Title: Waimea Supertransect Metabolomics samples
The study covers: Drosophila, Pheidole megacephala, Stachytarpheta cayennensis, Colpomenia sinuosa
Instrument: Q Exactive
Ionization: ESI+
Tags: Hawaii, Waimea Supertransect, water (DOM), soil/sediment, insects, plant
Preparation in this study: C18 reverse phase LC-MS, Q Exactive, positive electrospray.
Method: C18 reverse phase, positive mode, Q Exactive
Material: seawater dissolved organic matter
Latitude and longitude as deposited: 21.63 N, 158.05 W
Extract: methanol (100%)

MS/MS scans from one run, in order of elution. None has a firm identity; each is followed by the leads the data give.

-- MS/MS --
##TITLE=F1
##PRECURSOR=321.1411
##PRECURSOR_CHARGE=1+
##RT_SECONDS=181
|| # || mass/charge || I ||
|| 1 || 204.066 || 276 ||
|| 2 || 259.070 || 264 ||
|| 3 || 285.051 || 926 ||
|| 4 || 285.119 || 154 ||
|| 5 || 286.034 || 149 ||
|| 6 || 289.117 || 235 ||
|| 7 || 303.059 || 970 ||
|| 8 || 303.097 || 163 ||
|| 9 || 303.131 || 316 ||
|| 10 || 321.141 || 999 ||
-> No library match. No confident formula. Mass differences fit H2O to 303.131.

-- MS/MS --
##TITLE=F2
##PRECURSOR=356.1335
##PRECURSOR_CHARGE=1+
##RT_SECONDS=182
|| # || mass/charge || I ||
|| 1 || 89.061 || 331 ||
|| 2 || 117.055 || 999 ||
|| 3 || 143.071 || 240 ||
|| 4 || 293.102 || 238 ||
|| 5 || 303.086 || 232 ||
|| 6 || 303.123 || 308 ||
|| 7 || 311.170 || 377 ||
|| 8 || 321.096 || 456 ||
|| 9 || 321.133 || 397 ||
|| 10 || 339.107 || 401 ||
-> Best ion formula, uncertain: C16H22NO8+. (p = 0.60).
Assigned peaks: 89.061 C4H9O2+; 117.055 C5H9O3+; 143.071 C7H11O3+

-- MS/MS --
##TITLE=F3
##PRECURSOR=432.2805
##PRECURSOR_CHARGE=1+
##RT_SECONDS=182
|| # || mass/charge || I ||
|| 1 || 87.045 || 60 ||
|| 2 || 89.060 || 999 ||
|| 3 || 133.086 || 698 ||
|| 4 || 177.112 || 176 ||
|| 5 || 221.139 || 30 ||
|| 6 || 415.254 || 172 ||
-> Likely Nonaethylene glycol, OCCOCCOCCOCCOCCOCCOCCOCCOCCO (C18H38O10, [M+NH4]+). (p = 0.88).
Assigned peaks: 87.045 C4H7O2+; 89.060 C4H9O2+ (*CCOCCO); 133.086 C6H13O3+ (*CCOCCOCCO); 177.112 C8H17O4+ (*CCOCCOCCOCCO); 415.254 C18H39O10+
Possible structures for C18H38O10 [M+NH4]+ (probability): 0.88 Nonaethylene glycol, OCCOCCOCCOCCOCCOCCOCCOCCOCCO; 0.12 other

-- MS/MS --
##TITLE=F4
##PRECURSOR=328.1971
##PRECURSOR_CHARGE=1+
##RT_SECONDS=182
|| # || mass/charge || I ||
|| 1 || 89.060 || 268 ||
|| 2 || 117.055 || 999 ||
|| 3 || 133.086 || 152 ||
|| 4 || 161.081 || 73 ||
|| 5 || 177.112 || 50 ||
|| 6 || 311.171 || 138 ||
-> Likely COC(=O)COCCOCCOCCOCCOCCO (C13H26O8, [M+NH4]+). Class: Carboxylic acids and derivatives. (p = 0.73).
Assigned peaks: 89.060 C4H9O2+ (*CCOCCO); 117.055 C5H9O3+; 133.086 C6H13O3+ (*CCOCCOCCO); 161.081 C7H13O4+; 177.112 C8H17O4+ (*CCOCCOCCOCCO); 311.171 C13H27O8+
Possible structures for C13H26O8 [M+NH4]+ (probability): 0.73 COC(=O)COCCOCCOCCOCCOCCO; 0.27 other

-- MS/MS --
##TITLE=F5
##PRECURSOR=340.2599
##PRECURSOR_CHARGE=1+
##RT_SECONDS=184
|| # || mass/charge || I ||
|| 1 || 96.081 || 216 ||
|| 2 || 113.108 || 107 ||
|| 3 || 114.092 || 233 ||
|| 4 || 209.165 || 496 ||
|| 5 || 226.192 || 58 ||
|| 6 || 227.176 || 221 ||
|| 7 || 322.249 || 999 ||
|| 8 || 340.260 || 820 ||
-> Likely O=C1CCCCCNC(=O)CCCCCNC(=O)CCCCCN1 (C18H33N3O3, [M+H]+). Class: Lactams. (p = 0.75).
Assigned peaks: 96.081 C6H10N+; 113.108 C6H13N2+; 114.092 C6H12NO+; 209.165 C12H21N2O+; 226.192 C12H24N3O+; 227.176 C12H23N2O2+; 322.249 C18H32N3O2+; 340.260 C18H34N3O3+ precursor
Possible structures for C18H33N3O3 [M+H]+ (probability): 0.75 O=C1CCCCCNC(=O)CCCCCNC(=O)CCCCCN1; 0.25 other

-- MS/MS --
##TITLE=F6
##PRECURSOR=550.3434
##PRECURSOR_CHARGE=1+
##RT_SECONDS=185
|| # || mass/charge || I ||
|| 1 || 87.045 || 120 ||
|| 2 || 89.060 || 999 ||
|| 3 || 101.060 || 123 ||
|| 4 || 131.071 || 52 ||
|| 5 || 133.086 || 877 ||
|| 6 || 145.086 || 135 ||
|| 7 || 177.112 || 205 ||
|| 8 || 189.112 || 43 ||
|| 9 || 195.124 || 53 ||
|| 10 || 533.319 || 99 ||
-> [M+NH4]+ of C23H48O13; a weak lead is OCCOCCOCCOCC(COCCOCCO)(COCCOCCO)COCCOCCO or something close to it. (p = 0.51).
Assigned peaks: 87.045 C4H7O2+; 89.060 C4H9O2+; 101.060 C5H9O2+; 131.071 C6H11O3+; 133.086 C6H13O3+; 145.086 C7H13O3+; 177.112 C8H17O4+; 195.124 C8H19O5+; 533.319 C23H49O13+

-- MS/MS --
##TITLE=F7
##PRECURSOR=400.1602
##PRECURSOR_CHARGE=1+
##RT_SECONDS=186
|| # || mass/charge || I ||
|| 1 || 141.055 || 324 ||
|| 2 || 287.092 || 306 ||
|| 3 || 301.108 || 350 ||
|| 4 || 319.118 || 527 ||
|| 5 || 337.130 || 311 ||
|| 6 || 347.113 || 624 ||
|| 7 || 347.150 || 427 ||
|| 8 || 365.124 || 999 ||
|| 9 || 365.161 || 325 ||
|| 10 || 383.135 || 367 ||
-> Ion C18H26NO9+, likely [M+NH4]+ of C18H22O9; structure open. (p = 0.90).
Assigned peaks: 141.055 C7H9O3+; 287.092 C16H15O5+; 301.108 C17H17O5+; 319.118 C17H19O6+; 337.130 C17H21O7+; 347.113 C18H19O7+; 365.124 C18H21O8+; 383.135 C18H23O9+

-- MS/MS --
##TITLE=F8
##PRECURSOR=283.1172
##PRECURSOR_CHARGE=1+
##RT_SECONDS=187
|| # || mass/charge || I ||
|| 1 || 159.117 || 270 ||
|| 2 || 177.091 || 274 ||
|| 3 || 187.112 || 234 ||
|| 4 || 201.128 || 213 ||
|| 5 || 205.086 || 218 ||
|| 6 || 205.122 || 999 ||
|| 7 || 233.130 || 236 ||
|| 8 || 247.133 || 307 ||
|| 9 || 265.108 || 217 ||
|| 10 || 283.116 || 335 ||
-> [M+H]+ of C14H18O6; a weak lead is CC1CCC2C(=O)C(=O)OC3OC4(C)CCC1C32OO4 or something close to it. (p = 0.50).
Assigned peaks: 159.117 C12H15+; 177.091 C11H13O2+; 187.112 C13H15O+; 205.086 C12H13O3+; 205.122 C13H17O2+; 265.108 C14H17O5+; 283.116 C14H19O6+ precursor
Possible structures for C14H18O6 [M+H]+ (probability): 0.42 CC1CCC2C(=O)C(=O)OC3OC4(C)CCC1C32OO4; 0.58 other

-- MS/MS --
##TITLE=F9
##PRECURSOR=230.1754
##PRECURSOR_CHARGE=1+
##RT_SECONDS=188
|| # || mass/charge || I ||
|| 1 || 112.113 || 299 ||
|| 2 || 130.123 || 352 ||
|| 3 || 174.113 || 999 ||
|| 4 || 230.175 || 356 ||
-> Likely Icaridin, CCC(C)OC(=O)N1CCCCC1CCO (C12H23NO3, [M+H]+). Class: Piperidines. (p = 0.81).
Assigned peaks: 112.113 C7H14N+; 130.123 C7H16NO+ (*N1CCCCC1CCO); 174.113 C8H16NO3+ (*OC(=O)N1CCCCC1CCO); 230.175 C12H24NO3+ precursor
Possible structures for C12H23NO3 [M+H]+ (probability): 0.81 Icaridin, CCC(C)OC(=O)N1CCCCC1CCO; 0.19 other

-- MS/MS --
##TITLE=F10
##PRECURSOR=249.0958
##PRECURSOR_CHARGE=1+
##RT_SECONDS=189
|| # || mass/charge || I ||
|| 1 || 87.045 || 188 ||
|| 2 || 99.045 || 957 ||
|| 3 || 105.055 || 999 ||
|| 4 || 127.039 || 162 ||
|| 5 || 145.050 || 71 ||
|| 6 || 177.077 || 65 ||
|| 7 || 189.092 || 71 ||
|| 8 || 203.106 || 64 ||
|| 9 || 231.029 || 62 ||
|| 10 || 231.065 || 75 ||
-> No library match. No confident formula. Small ions: 105.055 C4H9O3+, 99.045 C5H7O2+, 87.045 C4H7O2+.

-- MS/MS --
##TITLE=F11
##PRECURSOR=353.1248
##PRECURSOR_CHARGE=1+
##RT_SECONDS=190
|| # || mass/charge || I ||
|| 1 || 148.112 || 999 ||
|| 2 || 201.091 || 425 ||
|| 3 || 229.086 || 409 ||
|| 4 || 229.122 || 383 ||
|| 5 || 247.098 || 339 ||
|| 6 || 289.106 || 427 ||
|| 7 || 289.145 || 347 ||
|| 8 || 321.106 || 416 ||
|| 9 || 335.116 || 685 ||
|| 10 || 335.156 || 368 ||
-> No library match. Formula candidates: C18H17N4O4+ (score 0.76, explains 85%). Top candidate: [M+H]+ of C18H16N4O4. Under C18H17N4O4+: fragment formulas: 335.116 C18H15N4O3+, 229.122 C15H17O2+. Mass differences fit H2O to 335.116.

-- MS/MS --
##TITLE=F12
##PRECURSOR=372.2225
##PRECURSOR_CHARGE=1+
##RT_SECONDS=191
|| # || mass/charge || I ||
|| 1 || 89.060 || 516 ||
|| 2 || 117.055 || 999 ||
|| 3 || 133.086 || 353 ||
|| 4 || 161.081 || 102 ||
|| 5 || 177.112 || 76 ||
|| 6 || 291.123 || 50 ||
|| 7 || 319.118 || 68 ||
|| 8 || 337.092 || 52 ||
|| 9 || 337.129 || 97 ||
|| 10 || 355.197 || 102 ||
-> Likely COC(=O)COCCOCCOCCOCCOCCOCCO (C15H30O9, [M+NH4]+). Class: Carboxylic acids and derivatives. (p = 0.71).
Assigned peaks: 89.060 C4H9O2+ (*CCOCCO); 117.055 C5H9O3+; 133.086 C6H13O3+ (*CCOCCOCCO); 161.081 C7H13O4+; 177.112 C8H17O4+ (*CCOCCOCCOCCO); 355.197 C15H31O9+
Possible structures for C15H30O9 [M+NH4]+ (probability): 0.71 COC(=O)COCCOCCOCCOCCOCCOCCO; 0.05 O=C(O)CCOCCOCCOCCOCCOCCOCCO; 0.24 other

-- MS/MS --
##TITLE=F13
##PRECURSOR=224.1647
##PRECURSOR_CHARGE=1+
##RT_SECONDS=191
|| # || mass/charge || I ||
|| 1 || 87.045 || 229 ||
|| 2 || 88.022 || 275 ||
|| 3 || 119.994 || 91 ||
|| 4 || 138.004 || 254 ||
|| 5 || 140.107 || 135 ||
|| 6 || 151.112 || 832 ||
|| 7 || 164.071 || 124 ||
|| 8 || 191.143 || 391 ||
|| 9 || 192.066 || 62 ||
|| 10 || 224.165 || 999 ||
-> Ion C13H22NO2+, likely [M+H]+ of C13H21NO2; structure open. (p = 0.79).
Assigned peaks: 87.045 C4H7O2+; 140.107 C8H14NO+; 151.112 C10H15O+; 224.165 C13H22NO2+ precursor

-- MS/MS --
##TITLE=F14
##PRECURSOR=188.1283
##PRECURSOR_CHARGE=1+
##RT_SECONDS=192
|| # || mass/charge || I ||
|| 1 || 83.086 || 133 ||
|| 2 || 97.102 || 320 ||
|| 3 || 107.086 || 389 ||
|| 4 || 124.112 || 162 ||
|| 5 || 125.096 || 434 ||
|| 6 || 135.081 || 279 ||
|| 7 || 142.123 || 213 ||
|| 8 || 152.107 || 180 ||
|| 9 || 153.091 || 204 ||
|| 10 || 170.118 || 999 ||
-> Tentatively 9-amino-9-oxononanoic acid, NC(=O)CCCCCCCC(=O)O (C9H17NO3, [M+H]+). Class: Fatty Acyls. (p = 0.53).
Assigned peaks: 83.086 C6H11+; 97.102 C7H13+; 107.086 C8H11+; 124.112 C8H14N+; 125.096 C8H13O+; 135.081 C9H11O+; 142.123 C8H16NO+; 152.107 C9H14NO+; 153.091 C9H13O2+; 170.118 C9H16NO2+
Possible structures for C9H17NO3 [M+H]+ (probability): 0.53 9-amino-9-oxononanoic acid, NC(=O)CCCCCCCC(=O)O; 0.07 8-amino-7-oxononanoic acid, CC(N)C(=O)CCCCCC(=O)O; 0.05 8-amino-2-methyl-8-oxooctanoic acid, CC(CCCCCC(N)=O)C(=O)O; 0.35 other

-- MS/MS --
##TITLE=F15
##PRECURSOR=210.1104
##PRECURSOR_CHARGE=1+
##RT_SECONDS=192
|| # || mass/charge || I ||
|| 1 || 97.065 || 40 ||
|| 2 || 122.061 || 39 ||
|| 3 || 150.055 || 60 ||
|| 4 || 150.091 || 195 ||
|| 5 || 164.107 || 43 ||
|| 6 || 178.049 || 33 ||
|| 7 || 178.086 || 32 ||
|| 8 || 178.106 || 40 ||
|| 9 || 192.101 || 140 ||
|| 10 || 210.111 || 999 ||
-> Best ion formula, uncertain: C9H17NNaO3+. (p = 0.58).
Assigned peaks: 97.065 C6H9O+; 122.061 C7H8NO+; 150.091 C9H12NO+; 192.101 C9H15NNaO2+; 210.111 C9H17NNaO3+ precursor

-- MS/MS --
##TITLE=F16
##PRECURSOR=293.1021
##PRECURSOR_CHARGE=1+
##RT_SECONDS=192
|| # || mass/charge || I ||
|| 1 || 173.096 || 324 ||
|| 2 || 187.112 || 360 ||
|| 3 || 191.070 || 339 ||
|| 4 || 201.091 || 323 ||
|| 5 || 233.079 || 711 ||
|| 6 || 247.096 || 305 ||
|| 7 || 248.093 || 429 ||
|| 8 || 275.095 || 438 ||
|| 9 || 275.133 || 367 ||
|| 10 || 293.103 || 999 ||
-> Likely calcium adduct ion: CaC12H22O4Na+. (p = 0.56)

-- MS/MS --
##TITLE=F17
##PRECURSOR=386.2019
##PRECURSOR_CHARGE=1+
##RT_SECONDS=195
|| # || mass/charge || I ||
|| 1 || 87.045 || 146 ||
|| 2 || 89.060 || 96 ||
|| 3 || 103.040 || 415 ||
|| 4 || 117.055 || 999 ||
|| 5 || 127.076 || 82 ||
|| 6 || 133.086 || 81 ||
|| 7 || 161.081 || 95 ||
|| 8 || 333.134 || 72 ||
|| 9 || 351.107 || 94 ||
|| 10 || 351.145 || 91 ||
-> [M+NH4]+ of C15H28O10; a weak lead is COC(=O)COCCOCCOCCOCCOCCOCC(=O)O or something close to it. (p = 0.51).
Assigned peaks: 87.045 C4H7O2+; 89.060 C4H9O2+; 103.040 C4H7O3+; 117.055 C5H9O3+; 127.076 C7H11O2+; 133.086 C6H13O3+; 161.081 C7H13O4+
Possible structures for C15H28O10 [M+NH4]+ (probability): 0.25 COC(=O)COCCOCCOCCOCCOCCOCC(=O)O; 0.75 other

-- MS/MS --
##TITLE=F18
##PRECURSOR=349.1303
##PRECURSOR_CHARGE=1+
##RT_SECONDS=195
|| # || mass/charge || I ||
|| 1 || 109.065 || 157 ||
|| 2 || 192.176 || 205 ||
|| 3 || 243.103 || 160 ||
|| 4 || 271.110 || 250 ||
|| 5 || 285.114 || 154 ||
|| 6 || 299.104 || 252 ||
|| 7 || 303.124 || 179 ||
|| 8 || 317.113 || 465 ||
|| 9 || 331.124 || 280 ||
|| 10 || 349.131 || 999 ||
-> Best ion formula, uncertain: C18H21O7+. A better scan would help confirm this. (p = 0.79).
Assigned peaks: 109.065 C7H9O+; 243.103 C15H15O3+; 285.114 C17H17O4+; 303.124 C17H19O5+; 349.131 C18H21O7+ precursor

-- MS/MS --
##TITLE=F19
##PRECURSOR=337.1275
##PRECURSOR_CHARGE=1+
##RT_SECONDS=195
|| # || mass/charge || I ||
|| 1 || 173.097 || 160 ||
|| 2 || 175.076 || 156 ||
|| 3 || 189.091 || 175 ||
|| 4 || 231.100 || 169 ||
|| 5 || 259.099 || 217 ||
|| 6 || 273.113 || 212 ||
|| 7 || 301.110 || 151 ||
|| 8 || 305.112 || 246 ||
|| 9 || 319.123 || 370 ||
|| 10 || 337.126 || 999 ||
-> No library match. No confident formula. Mass differences fit CH2O2 + H2O to 273.113, C6H10O5 to 175.076.

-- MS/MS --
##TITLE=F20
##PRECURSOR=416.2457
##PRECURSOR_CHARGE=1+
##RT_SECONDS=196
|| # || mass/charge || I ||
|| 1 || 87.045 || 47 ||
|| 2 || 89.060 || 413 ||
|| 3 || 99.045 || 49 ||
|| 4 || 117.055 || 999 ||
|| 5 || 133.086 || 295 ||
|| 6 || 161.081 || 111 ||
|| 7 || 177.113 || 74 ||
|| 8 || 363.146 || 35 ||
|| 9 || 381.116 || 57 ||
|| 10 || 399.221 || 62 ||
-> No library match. Formula candidates: C21H38NO5S+ (score 0.44, explains 66%). Small ions: 117.055 C5H9O3+, 89.060 C4H9O2+.

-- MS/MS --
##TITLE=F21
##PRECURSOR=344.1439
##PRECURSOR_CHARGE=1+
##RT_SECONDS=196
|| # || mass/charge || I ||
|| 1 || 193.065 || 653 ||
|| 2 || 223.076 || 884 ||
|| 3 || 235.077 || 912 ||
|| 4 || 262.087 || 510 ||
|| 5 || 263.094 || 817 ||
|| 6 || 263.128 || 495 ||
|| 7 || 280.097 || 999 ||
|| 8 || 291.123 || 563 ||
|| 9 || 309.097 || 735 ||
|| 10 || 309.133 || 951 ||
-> Likely calcium adduct ion: CaC14H28N2O3S+. (p = 0.60)

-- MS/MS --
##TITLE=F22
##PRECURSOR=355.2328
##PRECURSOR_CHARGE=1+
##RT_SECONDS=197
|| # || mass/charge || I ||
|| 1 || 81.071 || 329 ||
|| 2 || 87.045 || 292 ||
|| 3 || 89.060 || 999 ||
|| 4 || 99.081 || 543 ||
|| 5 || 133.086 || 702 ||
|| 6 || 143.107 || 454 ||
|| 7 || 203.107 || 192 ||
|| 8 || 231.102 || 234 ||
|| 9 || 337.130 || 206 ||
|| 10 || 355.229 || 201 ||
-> Ion C16H35O8+, likely [M+H]+ of C16H34O8; structure open. (p = 0.89).
Assigned peaks: 81.071 C6H9+; 87.045 C4H7O2+; 89.060 C4H9O2+; 99.081 C6H11O+; 133.086 C6H13O3+; 143.107 C8H15O2+

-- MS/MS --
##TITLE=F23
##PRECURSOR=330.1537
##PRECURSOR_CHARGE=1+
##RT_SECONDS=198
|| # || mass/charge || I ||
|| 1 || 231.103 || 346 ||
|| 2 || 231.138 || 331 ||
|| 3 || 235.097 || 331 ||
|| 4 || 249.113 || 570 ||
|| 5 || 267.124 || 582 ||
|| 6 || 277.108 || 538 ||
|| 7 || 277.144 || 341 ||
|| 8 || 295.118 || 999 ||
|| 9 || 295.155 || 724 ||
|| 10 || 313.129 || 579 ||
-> Ion C15H24NO7+, likely [M+NH4]+ of C15H20O7; structure open. A better scan would help confirm this. (p = 0.88).
Assigned peaks: 231.103 C14H15O3+; 235.097 C13H15O4+; 249.113 C14H17O4+; 267.124 C14H19O5+; 277.108 C15H17O5+; 295.118 C15H19O6+; 313.129 C15H21O7+

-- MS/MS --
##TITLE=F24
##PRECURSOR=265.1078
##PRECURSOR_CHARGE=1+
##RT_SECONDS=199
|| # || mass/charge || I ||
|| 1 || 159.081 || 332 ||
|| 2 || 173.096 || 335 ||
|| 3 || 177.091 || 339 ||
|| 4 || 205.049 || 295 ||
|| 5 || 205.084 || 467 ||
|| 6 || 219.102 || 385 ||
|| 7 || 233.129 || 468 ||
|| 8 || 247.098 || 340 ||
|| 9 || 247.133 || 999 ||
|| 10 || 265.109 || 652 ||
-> The ion is C14H17O5+. A better scan would help confirm this. (p = 0.94).
Assigned peaks: 159.081 C11H11O+; 173.096 C12H13O+; 177.091 C11H13O2+; 219.102 C13H15O3+; 247.098 C14H15O4+; 265.109 C14H17O5+ precursor

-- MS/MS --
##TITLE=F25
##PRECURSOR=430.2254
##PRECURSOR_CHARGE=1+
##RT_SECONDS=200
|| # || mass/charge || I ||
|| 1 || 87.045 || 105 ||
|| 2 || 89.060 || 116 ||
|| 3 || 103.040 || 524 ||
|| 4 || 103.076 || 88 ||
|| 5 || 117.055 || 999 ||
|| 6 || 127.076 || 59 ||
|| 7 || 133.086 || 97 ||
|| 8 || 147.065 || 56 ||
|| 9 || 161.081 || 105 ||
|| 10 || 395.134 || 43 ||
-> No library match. Formula candidates: C21H36NO6S+ (score 0.84, explains 72%). Under C21H36NO6S+: fragments: 161.081 C7H13O4+, 147.065 C6H11O4+, 127.076 C7H11O2+, 117.055 C5H9O3+, 103.076 C5H11O2+, 103.040 C4H7O3+, 87.045 C4H7O2+.

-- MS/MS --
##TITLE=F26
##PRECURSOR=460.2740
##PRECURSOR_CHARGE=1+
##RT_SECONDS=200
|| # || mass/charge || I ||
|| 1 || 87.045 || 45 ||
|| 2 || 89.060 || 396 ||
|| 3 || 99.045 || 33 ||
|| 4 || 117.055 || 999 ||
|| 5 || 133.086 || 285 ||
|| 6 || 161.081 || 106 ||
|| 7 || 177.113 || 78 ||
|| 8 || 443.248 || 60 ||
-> Tentatively COC(=O)COCCOCCOCCOCCOCCOCCOCCOCCO (C19H38O11, [M+NH4]+). Class: Carboxylic acids and derivatives. (p = 0.56).
Assigned peaks: 87.045 C4H7O2+; 89.060 C4H9O2+; 117.055 C5H9O3+; 133.086 C6H13O3+; 161.081 C7H13O4+; 177.113 C8H17O4+
Possible structures for C19H38O11 [M+NH4]+ (probability): 0.56 COC(=O)COCCOCCOCCOCCOCCOCCOCCOCCO; 0.15 O=C(O)CCOCCOCCOCCOCCOCCOCCOCCOCCO; 0.29 other

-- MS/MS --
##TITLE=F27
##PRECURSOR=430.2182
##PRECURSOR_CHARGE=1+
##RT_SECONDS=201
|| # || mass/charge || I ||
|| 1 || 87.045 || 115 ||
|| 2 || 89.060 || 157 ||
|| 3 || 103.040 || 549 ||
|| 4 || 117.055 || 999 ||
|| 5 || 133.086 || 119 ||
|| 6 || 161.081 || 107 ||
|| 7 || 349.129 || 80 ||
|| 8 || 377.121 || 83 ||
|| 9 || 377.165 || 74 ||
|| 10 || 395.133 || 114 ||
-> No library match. Formula candidates: C19H32N3O8+ (score 0.25, explains 72%). Small ions: 117.055 C5H9O3+, 103.040 C4H7O3+, 89.060 C4H9O2+, 87.045 C4H7O2+.

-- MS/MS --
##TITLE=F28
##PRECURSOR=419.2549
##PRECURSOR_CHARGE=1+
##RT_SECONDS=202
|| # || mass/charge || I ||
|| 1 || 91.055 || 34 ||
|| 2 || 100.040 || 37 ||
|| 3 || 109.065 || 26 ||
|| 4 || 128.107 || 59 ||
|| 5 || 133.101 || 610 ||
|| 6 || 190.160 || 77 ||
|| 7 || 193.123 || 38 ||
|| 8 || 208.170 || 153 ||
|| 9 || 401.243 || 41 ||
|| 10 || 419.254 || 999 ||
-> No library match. Formula candidates: C23H35N2O5+ (score 0.85, explains 97%). Top candidate: [M+H]+ of C23H34N2O5. Under C23H35N2O5+: peaks explained: 401.243 C23H33N2O4+, 208.170 C13H22NO+, 193.123 C12H17O2+, 190.160 C13H20N+, 133.101 C10H13+, 128.107 C7H14NO+, 109.065 C7H9O+, 100.040 C4H6NO2+, 91.055 C7H7+.

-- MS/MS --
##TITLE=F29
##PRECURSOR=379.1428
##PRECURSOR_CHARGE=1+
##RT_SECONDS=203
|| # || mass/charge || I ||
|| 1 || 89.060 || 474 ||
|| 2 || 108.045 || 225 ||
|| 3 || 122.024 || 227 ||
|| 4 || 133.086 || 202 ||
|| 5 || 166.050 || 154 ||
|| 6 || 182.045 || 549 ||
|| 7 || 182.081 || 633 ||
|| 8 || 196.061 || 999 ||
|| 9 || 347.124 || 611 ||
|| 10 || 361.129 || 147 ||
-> Likely calcium adduct ion: CaC15H30NO5Cl+. (p = 0.61)

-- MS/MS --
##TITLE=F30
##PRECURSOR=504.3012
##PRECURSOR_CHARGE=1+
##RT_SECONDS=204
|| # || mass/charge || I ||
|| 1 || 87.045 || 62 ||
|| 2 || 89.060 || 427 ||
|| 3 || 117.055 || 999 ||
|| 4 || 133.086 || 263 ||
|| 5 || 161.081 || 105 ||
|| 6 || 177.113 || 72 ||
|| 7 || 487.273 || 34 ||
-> Likely COC(=O)COCCOCCOCCOCCOCCOCCOCCOCCOCCO (C21H42O12, [M+NH4]+). Class: Carboxylic acids and derivatives. (p = 0.79).
Assigned peaks: 87.045 C4H7O2+; 89.060 C4H9O2+ (*CCOCCO); 117.055 C5H9O3+; 133.086 C6H13O3+ (*CCOCCOCCO); 161.081 C7H13O4+; 177.113 C8H17O4+ (*CCOCCOCCOCCO)
Possible structures for C21H42O12 [M+NH4]+ (probability): 0.79 COC(=O)COCCOCCOCCOCCOCCOCCOCCOCCOCCO; 0.21 other

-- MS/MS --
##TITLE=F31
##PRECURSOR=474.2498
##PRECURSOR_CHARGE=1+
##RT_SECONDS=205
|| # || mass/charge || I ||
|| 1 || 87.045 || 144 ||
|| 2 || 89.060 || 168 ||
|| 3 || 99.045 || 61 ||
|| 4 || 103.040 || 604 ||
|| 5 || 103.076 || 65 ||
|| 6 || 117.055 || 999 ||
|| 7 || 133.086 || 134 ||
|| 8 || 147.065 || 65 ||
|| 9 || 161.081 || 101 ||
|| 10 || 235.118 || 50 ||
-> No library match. Formula candidates: C26H36NO7+ (score 0.66, explains 85%). Top candidate: [M+NH4]+ of C26H32O7. Under C26H36NO7+: fragment formulas: 235.118 C10H19O6+, 161.081 C7H13O4+, 147.065 C6H11O4+, 117.055 C5H9O3+, 103.076 C5H11O2+, 103.040 C4H7O3+, 99.045 C5H7O2+, 87.045 C4H7O2+.

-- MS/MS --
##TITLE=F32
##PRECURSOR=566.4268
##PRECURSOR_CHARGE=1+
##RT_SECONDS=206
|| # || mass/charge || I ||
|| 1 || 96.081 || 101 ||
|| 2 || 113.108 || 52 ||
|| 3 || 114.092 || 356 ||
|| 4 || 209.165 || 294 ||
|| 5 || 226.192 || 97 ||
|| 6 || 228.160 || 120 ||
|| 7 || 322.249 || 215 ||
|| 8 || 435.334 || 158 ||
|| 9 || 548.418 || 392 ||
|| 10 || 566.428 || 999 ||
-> Tentatively O=C1CCCCCNC(=O)CCCCCNC(=O)CCCCCNC(=O)CCCCCNC(=O)CCCCCN1 (C30H55N5O5, [M+H]+). (p = 0.58).
Assigned peaks: 96.081 C6H10N+; 113.108 C6H13N2+; 114.092 C6H12NO+; 209.165 C12H21N2O+; 226.192 C12H24N3O+; 228.160 C12H22NO3+; 322.249 C18H32N3O2+; 435.334 C24H43N4O3+; 548.418 C30H54N5O4+; 566.428 C30H56N5O5+ precursor
Possible structures for C30H55N5O5 [M+H]+ (probability): 0.58 O=C1CCCCCNC(=O)CCCCCNC(=O)CCCCCNC(=O)CCCCCNC(=O)CCCCCN1; 0.42 other

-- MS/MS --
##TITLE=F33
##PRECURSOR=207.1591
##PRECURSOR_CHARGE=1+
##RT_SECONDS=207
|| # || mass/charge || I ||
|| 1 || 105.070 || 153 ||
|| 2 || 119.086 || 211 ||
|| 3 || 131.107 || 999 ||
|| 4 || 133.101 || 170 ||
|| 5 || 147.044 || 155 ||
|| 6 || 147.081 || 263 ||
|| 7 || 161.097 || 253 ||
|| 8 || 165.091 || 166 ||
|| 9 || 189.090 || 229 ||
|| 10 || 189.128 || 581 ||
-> Ion C10H23O4+, likely [M+H]+ of C10H22O4; structure open.

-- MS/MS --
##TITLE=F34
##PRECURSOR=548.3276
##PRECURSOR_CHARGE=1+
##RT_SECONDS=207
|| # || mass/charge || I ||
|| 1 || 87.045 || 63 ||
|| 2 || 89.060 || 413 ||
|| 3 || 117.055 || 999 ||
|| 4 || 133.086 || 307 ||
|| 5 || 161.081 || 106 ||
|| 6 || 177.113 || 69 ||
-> Likely COC(=O)COCCOCCOCCOCCOCCOCCOCCOCCOCCOCCO (C23H46O13, [M+NH4]+). Class: Carboxylic acids and derivatives. (p = 0.73).
Assigned peaks: 87.045 C4H7O2+; 89.060 C4H9O2+ (*CCOCCO); 117.055 C5H9O3+; 133.086 C6H13O3+ (*CCOCCOCCO); 161.081 C7H13O4+; 177.113 C8H17O4+ (*CCOCCOCCOCCO)
Possible structures for C23H46O13 [M+NH4]+ (probability): 0.73 COC(=O)COCCOCCOCCOCCOCCOCCOCCOCCOCCOCCO; 0.04 O=C(O)CCOCCOCCOCCOCCOCCOCCOCCOCCOCCOCCO; 0.23 other
